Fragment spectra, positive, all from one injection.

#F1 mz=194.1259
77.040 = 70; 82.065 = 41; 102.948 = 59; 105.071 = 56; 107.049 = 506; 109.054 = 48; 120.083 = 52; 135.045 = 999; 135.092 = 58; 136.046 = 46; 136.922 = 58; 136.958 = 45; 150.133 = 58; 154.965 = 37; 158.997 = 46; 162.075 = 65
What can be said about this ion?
No confident formula. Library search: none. RT = 5.4 min

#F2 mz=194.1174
77.040 = 64; 78.949 = 74; 79.055 = 90 C6H7+; 84.959 = 53; 90.904 = 51; 95.047 = 70; 107.050 = 999 C7H7O+ (loss of C4H9NO); 108.055 = 123; 113.942 = 75; 121.029 = 159 C7H5O2+ (loss of C4H11N); 122.960 = 45; 126.969 = 69; 134.943 = 56; 135.045 = 680 C8H7O2+ (loss of C3H9N); 136.048 = 142; 136.925 = 61; 142.990 = 37; 152.106 = 59; 169.133 = 77
Identity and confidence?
The ion is C11H16NO2+. This scan alone may not settle the call. Estimated probability 0.94. RT = 5.5 min

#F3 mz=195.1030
79.053 = 57; 81.962 = 45; 82.070 = 103; 84.960 = 45; 94.878 = 51; 95.048 = 58 C6H7O+; 97.991 = 43; 106.952 = 45; 107.050 = 626 C7H7O+ (loss of C4H8O2); 108.053 = 53; 110.943 = 57; 115.960 = 51; 116.929 = 37; 124.114 = 63; 127.011 = 88; 132.953 = 48; 134.973 = 47; 135.019 = 52; 135.044 = 999 C8H7O2+ (loss of C3H8O); 136.046 = 289; 136.938 = 35; 138.953 = 99; 147.053 = 40; 150.097 = 46; 155.977 = 51; 179.072 = 41; 183.047 = 47; 188.930 = 43
What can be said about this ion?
C11H15O3+; most likely C11H14O3 as [M+H]+. No structure assigned. This scan alone may not settle the call. Estimated probability 0.88. RT = 5.5 min

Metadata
Acquired on: maXis
Method: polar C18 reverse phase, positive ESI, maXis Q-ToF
Run type: blank
Dataset: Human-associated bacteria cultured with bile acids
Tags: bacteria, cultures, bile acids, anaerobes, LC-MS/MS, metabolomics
